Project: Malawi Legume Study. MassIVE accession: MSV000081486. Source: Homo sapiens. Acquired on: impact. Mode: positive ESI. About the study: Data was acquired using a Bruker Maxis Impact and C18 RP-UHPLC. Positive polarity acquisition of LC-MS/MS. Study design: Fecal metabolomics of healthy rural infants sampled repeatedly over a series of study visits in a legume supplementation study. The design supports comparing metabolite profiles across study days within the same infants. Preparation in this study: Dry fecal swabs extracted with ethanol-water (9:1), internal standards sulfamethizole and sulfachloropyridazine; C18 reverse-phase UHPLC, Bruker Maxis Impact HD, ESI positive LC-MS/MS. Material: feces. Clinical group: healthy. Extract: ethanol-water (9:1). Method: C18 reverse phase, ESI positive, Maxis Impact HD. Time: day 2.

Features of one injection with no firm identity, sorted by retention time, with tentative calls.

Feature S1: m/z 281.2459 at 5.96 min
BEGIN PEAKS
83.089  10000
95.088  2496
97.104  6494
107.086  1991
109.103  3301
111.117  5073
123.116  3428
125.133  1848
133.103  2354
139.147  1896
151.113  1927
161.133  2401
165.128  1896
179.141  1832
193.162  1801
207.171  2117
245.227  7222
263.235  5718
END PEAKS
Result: Composition C18H33O2+; not identified further.
Peak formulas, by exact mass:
107.086 C8H11+
111.117 C8H15+
123.116 C9H15+
125.133 C9H17+
133.103 C10H13+
151.113 C10H15O+
165.128 C11H17O+
245.227 C18H29+ (2 H2O lost)
263.235 C18H31O+ (H2O lost)

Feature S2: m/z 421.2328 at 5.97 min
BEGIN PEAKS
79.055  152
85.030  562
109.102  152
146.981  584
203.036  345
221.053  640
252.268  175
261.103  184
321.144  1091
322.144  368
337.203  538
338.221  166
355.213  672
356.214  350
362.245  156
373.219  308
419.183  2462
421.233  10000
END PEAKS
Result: Tentative composition C18H39NaO7P+.

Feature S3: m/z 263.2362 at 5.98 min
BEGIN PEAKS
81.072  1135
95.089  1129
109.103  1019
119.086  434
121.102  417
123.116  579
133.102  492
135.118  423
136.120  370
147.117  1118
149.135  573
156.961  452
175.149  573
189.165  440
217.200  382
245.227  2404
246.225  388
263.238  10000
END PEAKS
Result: C18H31O+; most likely C18H32O2 as [M+H-H2O]+. No structure assigned.
Peak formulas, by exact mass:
119.086 C9H11+
121.102 C9H13+
123.116 C9H15+
133.102 C10H13+
135.118 C10H15+
147.117 C11H15+
175.149 C13H19+ (C5H12O lost)
189.165 C14H21+ (C4H10O lost)
245.227 C18H29+ (H2O lost)
263.238 precursor

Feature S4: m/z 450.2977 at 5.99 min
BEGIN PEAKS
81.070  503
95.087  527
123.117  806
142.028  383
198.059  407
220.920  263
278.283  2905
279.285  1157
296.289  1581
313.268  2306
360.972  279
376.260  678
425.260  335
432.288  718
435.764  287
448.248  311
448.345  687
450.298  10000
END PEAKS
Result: Tentatively the lipid LPE O-17:2 (C22H44NO6P, [M+H]+).
Peak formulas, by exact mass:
81.070 C6H9+
95.087 C7H11+
123.117 C9H15+
278.283 C19H36N+
376.260 C19H39NO4P+ (C3H6O2 lost)
432.288 C22H43NO5P+ (H2O lost)
450.298 precursor

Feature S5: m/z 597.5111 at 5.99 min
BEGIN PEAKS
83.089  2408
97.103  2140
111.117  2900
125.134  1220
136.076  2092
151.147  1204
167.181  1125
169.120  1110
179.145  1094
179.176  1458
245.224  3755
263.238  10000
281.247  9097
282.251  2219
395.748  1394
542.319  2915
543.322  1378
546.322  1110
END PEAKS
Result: Composition C36H69O6+; not identified further. This scan alone may not settle the call.
Peak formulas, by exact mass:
111.117 C8H15+
125.134 C9H17+
151.147 C11H19+
167.181 C12H23+
179.145 C12H19O+
263.238 C18H31O+
281.247 C18H33O2+

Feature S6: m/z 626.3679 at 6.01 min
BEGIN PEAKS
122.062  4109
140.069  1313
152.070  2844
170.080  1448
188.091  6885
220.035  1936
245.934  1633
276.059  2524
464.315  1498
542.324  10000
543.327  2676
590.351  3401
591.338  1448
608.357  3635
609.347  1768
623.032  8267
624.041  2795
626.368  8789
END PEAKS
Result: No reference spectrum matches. No confident formula. Losses from the precursor: NH3 to 609.347, H2O to 608.357, 2 H2O to 590.351, C6H10O5 to 464.315.

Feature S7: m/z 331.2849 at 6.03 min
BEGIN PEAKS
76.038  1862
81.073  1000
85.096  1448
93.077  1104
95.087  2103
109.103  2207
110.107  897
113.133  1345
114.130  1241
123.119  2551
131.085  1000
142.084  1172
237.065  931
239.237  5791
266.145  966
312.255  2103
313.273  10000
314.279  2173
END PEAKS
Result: Tentatively the lipid MG 16:0 (C19H38O4, [M+H]+).
Peak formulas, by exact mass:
95.087 C7H11+
109.103 C8H13+
113.133 C8H17+
123.119 C9H15+
131.085 C10H11+
239.237 C16H31O+ (C3H8O3 lost)
313.273 C19H37O3+ (H2O lost)

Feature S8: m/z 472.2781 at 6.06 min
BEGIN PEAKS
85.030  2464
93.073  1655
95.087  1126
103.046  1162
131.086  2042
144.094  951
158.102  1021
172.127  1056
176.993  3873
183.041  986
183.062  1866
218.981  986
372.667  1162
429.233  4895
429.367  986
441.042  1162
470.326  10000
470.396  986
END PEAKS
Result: Tentative composition C22H44NNaO6P+. Another ion of the same compound would help confirm this.

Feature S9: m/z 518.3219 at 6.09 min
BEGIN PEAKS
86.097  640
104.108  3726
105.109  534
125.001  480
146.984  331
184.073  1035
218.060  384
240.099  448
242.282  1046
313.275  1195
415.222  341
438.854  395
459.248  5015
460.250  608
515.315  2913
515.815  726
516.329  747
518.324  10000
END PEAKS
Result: Tentatively the lipid LPC 16:0 (C24H50NO7P, [M+Na]+).
Peak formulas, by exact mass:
86.097 C5H12N+
104.108 C5H14NO+
146.984 C4H4O4P+
313.275 C19H37O3+
415.222 C19H37NaO6P+
459.248 C21H41NaO7P+ (C3H9N lost)
518.324 precursor

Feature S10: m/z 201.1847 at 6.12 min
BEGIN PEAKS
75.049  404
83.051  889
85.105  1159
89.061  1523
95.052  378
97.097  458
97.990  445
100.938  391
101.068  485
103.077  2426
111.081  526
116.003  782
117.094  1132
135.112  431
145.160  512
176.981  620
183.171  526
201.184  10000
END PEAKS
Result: Composition C12H25O2+; not identified further.

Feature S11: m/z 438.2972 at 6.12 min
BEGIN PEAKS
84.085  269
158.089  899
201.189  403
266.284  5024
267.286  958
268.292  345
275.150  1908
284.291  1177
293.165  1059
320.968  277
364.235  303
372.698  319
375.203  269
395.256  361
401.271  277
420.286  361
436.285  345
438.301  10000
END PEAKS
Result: Tentatively the lipid LPE O-16:1 (C21H44NO6P, [M+H]+).

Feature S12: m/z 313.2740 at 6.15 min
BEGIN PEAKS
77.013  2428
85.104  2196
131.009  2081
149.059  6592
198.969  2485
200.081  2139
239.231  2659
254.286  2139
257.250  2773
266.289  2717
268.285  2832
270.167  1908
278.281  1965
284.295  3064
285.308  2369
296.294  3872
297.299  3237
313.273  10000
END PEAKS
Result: Tentative composition C19H37O3+. This scan alone may not settle the call. Some main peaks are unassigned, so the spectrum may be mixed.

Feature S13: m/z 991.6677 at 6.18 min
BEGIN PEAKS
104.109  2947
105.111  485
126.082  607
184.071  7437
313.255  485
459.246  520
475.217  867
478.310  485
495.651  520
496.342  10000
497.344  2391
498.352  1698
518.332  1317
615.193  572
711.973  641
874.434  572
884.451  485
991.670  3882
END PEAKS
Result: Composition C48H101N2O14P2+; not identified further. This scan alone may not settle the call.

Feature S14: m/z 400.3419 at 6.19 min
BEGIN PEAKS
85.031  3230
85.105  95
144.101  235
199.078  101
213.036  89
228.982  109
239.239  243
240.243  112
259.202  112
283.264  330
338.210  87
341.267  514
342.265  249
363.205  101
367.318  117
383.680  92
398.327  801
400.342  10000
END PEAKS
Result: Composition C23H46NO4+; not identified further.

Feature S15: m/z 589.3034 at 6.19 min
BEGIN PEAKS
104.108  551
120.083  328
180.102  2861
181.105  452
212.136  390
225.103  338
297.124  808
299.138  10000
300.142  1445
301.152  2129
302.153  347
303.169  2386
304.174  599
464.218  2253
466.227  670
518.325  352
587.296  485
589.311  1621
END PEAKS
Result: Tentatively C=CC1=C(C)C(Cc2[nH]c(Cc3[nH]c(C=C4NC(=O)C(C)=C4CC)c(C)c3CCC(=O)O)c(CCC(=O)O)c2C)NC1=O or a related isomer (C33H40N4O6, [M+H]+). Class: Tetrapyrroles and derivatives.
Peak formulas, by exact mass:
104.108 C5H14NO+
180.102 C10H14NO2+
297.124 C17H17N2O3+
301.152 C12H21N4O5+
464.218 C26H30N3O5+

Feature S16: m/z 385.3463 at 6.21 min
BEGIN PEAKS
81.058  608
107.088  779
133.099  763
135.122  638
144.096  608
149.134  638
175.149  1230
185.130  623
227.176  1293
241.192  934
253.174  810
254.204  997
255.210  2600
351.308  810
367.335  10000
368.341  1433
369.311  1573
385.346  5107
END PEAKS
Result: C27H45O+; most likely C27H44O as [M+H]+. No structure assigned.
Possible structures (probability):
Vitamin D3, C=C1CCC(O)CC1=CC=C1CCCC2(C)C1CCC2C(C)CCCC(C)C as [M+H]+ 0.07
CC(C)CCCC(C)C1CCC2C3CC4OC45CC(O)CCC5(C)C3CCC12C as [M+H-H2O]+ 0.05
C=C1CC(=CC=C2CCCC3(C)C2CCC3C(C)CCCC(C)C)CC(O)C1 as [M+H]+ 0.04
other 0.84
Peak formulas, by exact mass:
149.134 C11H17+
175.149 C13H19+
255.210 C19H27+
351.308 C26H39+ (CH6O lost)
367.335 C27H43+ (H2O lost)
385.346 precursor

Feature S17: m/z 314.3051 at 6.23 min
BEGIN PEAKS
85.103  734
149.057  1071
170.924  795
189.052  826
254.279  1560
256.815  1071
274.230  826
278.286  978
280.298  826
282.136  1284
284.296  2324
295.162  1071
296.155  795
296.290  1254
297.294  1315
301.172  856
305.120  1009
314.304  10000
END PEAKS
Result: Composition C19H40NO2+; not identified further.

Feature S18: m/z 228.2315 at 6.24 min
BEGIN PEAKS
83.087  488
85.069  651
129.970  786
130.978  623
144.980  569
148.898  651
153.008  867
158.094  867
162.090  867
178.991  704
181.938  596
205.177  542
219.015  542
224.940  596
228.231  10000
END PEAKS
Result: Tentative composition C14H30NO+. This scan alone may not settle the call.

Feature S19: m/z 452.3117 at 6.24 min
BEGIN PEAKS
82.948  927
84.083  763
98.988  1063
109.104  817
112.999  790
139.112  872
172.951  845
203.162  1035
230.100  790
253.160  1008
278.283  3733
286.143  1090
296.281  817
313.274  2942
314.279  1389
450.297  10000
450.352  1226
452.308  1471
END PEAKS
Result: Tentative composition C22H47NO6P+. This scan alone may not settle the call.

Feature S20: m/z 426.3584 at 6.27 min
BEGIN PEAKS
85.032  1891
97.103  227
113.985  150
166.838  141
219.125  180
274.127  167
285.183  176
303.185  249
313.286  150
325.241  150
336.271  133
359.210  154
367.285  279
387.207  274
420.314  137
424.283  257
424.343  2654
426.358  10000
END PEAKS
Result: Tentative composition C25H48NO4+.

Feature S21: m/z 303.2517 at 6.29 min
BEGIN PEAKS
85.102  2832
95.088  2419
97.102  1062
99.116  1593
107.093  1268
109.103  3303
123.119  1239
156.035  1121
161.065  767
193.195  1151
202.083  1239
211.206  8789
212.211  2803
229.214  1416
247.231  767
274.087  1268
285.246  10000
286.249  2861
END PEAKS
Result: Composition C17H35O4+; not identified further. This scan alone may not settle the call.

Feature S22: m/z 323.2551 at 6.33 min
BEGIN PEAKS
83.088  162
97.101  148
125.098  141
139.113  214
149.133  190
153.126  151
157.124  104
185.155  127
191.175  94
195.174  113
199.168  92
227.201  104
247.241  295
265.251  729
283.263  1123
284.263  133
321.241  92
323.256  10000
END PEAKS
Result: Tentative composition C18H36NaO3+.
Peak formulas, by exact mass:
97.101 C7H13+
139.113 C9H15O+
149.133 C11H17+
153.126 C8H18NaO+
157.124 C9H17O2+
185.155 C11H21O2+
199.168 C12H23O2+
227.201 C14H27O2+ (C4H9NaO lost)
283.263 C18H35O2+ (HNaO lost)
323.256 precursor

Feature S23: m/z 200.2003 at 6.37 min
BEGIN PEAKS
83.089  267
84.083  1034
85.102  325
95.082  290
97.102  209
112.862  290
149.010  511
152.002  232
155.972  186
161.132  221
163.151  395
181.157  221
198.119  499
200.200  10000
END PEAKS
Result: Composition C12H26NO+; not identified further. This scan alone may not settle the call.

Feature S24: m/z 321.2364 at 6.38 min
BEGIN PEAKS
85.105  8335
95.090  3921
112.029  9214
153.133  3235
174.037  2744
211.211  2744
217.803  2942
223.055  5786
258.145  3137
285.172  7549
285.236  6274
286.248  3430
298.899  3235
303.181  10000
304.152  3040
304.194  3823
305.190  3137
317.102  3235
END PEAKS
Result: Tentative composition C18H34NaO3+. This scan alone may not settle the call. Some main peaks are unassigned, so the spectrum may be mixed.

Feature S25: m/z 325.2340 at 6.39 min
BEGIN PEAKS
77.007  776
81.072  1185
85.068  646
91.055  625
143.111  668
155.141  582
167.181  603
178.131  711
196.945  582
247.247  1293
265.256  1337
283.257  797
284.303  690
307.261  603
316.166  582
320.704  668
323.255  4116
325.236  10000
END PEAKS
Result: Composition C17H34NaO4+; not identified further. Another ion of the same compound would help confirm this.
